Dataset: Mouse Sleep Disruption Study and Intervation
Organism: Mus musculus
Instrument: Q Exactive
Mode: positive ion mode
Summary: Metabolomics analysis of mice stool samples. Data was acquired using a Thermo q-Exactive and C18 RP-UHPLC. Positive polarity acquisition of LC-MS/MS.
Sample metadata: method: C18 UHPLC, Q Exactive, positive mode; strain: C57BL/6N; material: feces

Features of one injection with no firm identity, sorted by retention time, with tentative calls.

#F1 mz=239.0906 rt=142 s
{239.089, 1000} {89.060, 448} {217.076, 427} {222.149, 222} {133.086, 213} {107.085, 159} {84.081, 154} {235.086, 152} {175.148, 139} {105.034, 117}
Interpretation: Low-mass fragments fit 107.085 C8H11+, 89.060 C4H9O2+, 84.081 C5H10N+.

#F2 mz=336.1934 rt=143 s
{336.192, 1000} [precursor] {101.060, 389} [C5H9O2+] {86.097, 297} [C5H12N+] {209.129, 161} [C11H17N2O2+] {84.081, 130} [C5H10N+] {70.066, 97} [C4H8N+] {120.081, 91} [C8H10N+] {55.055, 91} [C4H7+] {72.081, 71} [C4H10N+] {177.103, 70} [C10H13N2O+]
Interpretation: Ion formula probably C17H26N3O4+.
Candidates for C17H25N3O4 [M+H]+, with the chance of each: Leu-Gly-Phe, CC(C)CC(N)C(=O)NCC(=O)NC(Cc1ccccc1)C(=O)O 0.19; Gly-Leu-Phe, CC(C)CC(NC(=O)CN)C(=O)NC(Cc1ccccc1)C(=O)O 0.10; Ile-Gly-Phe, CCC(C)C(N)C(=O)NCC(=O)NC(Cc1ccccc1)C(=O)O 0.04; none of these 0.67

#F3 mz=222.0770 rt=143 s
{162.055, 1000} [C9H8NO2+ (C2H4O2 lost)] {119.049, 136} [C8H7O+] {178.123, 135} {58.066, 127} [C3H8N+] {190.049, 123} [C10H8NO3+ (CH4O lost)] {163.059, 106} {199.068, 80} {222.079, 64} [precursor] {124.076, 59} [C7H10NO+ (C4H2O3 lost)] {91.054, 56} [C7H7+]
Interpretation: Ion formula probably C11H12NO4+.

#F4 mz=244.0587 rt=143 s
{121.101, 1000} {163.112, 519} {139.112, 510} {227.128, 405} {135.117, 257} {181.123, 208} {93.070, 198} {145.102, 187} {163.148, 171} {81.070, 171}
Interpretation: Ion formula probably C11H11NNaO4+. Another ion of the same compound would help confirm this. Much of the strong signal is not assigned to this ion.

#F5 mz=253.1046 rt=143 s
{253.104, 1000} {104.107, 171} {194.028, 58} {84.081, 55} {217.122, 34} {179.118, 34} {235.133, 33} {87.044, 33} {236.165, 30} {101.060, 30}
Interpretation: Low-mass fragments fit 104.107 C5H14NO+, 87.044 C4H7O2+, 84.081 C5H10N+.

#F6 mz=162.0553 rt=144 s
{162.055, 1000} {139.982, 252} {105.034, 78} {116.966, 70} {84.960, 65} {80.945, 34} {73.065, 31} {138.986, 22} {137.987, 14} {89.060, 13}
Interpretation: Ion formula C9H8NO2+; adduct and structure open. This scan alone may not settle the call.

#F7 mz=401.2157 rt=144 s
{401.216, 1000} [precursor] {86.097, 371} [C5H12N+] {70.066, 320} [C4H8N+] {72.081, 178} [C4H10N+] {169.134, 160} [C9H17N2O+] {84.081, 156} [C5H10N+] {116.071, 150} [C5H10NO2+] {175.120, 114} [C6H15N4O2+] {110.071, 109} [C5H8N3+] {140.069, 104} [C5H8N4O+•]
Interpretation: Ion formula probably C21H29N4O4+.

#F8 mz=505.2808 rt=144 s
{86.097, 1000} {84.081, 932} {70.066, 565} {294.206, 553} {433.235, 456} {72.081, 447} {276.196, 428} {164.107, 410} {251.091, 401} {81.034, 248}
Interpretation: Low-mass fragments fit 86.097 C5H12N+, 84.081 C5H10N+, 72.081 C4H10N+, 70.066 C4H8N+.

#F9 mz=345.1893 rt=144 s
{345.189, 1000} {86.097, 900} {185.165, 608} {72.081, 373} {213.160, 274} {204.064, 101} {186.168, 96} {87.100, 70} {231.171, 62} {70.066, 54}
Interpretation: Low-mass fragments fit 86.097 C5H12N+, 72.081 C4H10N+, 70.066 C4H8N+.

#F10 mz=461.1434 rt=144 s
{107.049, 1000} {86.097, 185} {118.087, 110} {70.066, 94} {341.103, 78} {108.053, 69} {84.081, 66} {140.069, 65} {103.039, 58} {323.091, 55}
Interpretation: Low-mass fragments fit 118.087 C5H12NO2+, 103.039 C4H7O3+, 86.097 C5H12N+, 84.081 C5H10N+, 70.066 C4H8N+.

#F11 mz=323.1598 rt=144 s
{164.071, 1000} [C9H10NO2+] {182.082, 904} [C9H12NO3+] {124.076, 216} [C7H10NO+] {183.085, 103} {165.074, 90} {136.076, 76} [C8H10NO+] {195.138, 46} [C12H19O2+] {213.149, 45} [C12H21O3+] {84.081, 37} {81.070, 35}
Interpretation: Ion formula probably C16H23N2O5+.

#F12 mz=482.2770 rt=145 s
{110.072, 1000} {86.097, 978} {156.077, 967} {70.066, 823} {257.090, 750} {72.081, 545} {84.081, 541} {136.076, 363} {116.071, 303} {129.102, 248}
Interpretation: Low-mass fragments fit 116.071 C5H10NO2+, 86.097 C5H12N+, 84.081 C5H10N+, 72.081 C4H10N+, 70.066 C4H8N+.

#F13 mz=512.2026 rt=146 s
{327.134, 1000} [C18H19N2O4+] {287.139, 517} [C16H19N2O3+] {86.097, 476} [C5H12N+] {148.076, 413} [C9H10NO+] {70.066, 409} [C4H8N+] {140.071, 326} [C7H10NO2+] {72.081, 281} [C4H10N+] {299.138, 272} [C17H19N2O3+] {353.114, 249} [C19H17N2O5+] {328.137, 223}
Interpretation: Ion formula probably C26H30N3O8+. This scan alone may not settle the call.

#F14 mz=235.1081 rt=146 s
{235.108, 1000} [precursor] {217.098, 649} [C12H13N2O2+ (H2O lost)] {191.082, 465} [C10H11N2O2+ (C2H4O lost)] {177.055, 199} [C10H9O3+ (C2H6N2 lost)] {189.102, 116} [C11H13N2O+ (CH2O2 lost)] {147.092, 98} [C9H11N2+ (C3H4O3 lost)] {218.101, 94} {192.085, 56} {145.029, 52} [C9H5O2+ (C3H10N2O lost)] {161.108, 27} [C10H13N2+ (C2H2O3 lost)]
Interpretation: Tentatively 4-(2-hydroxyethyl)-6,7-dimethyl-1H-quinoxaline-2,3-dione, Cc1cc2[nH]c(=O)c(=O)n(CCO)c2cc1C (C12H14N2O3, [M+H]+).
Candidates for C12H14N2O3 [M+H]+, with the chance of each: 4-(2-hydroxyethyl)-6,7-dimethyl-1H-quinoxaline-2,3-dione, Cc1cc2[nH]c(=O)c(=O)n(CCO)c2cc1C 0.60; 6-methyl-4-morpholin-4-yl-1H-furo[3,4-c]pyridin-3-one, Cc1cc2c(c(N3CCOCC3)n1)C(=O)OC2 0.06; none of these 0.34

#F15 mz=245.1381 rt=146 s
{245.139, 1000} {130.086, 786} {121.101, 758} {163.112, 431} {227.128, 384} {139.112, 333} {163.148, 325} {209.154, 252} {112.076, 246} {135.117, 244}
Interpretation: Neutral losses: H2O to 227.128. Low-mass fragments fit 135.117 C10H15+.
